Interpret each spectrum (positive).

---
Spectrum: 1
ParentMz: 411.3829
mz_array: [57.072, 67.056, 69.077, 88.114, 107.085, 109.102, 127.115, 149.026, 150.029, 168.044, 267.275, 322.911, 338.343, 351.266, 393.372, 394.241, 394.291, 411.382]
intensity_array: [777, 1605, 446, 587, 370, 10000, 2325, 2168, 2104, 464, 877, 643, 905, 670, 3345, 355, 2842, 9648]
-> Ion formula probably C26H51O3+. A better scan would help confirm this. RT = 277 s.
Possible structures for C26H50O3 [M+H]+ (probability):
- 6-(oxiran-2-yl)hexyl octadecanoate, CCCCCCCCCCCCCCCCCC(=O)OCCCCCCC1CO1 (0.07)
- 5-(6-oxotridecan-5-yloxy)tridecan-6-one, CCCCCCCC(=O)C(CCCC)OC(CCCC)C(=O)CCCCCCC (0.03)
- something else (0.90)
Fragment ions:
- 109.102 C8H13+
- 393.372 C26H49O2+ (loss of H2O)
- 411.382 C26H51O3+ (precursor)

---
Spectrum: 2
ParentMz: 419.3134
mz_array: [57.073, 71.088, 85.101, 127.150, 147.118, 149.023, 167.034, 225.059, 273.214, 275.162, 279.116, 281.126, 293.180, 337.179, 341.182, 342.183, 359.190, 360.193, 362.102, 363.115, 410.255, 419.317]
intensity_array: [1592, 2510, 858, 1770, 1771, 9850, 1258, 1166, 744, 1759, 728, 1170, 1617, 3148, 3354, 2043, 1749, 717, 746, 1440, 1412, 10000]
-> Composition C26H43O4+; not identified further. RT = 280 s

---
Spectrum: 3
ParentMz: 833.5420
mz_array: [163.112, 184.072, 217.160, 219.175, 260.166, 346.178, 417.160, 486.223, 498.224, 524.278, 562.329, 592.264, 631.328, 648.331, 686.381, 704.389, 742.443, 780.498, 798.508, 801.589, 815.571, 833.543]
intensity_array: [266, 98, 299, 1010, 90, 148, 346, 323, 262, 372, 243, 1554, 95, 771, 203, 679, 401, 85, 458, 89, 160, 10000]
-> Ion formula probably C44H79N2NaO9P+. Another ion of the same compound would help confirm this. RT = 279 s.
Fragment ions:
- 163.112 C11H15O+
- 217.160 C15H21O+
- 219.175 C15H23O+
- 260.166 C16H22NO2+
- 592.264 C28H44NNaO9P+
- 648.331 C32H52NNaO9P+ (loss of C12H27N)
- 704.389 C36H60NNaO9P+ (loss of C8H19N)
- 833.543 C44H79N2NaO9P+ (precursor)

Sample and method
Organism or sample type: Rattus norvegicus
Sample: feeding state: Fed; method: reversed phase LC-QTOF; material: plasma; genotype: low capacity runner; time: 52 weeks of diet; treatment: ad libitum feeding
Study: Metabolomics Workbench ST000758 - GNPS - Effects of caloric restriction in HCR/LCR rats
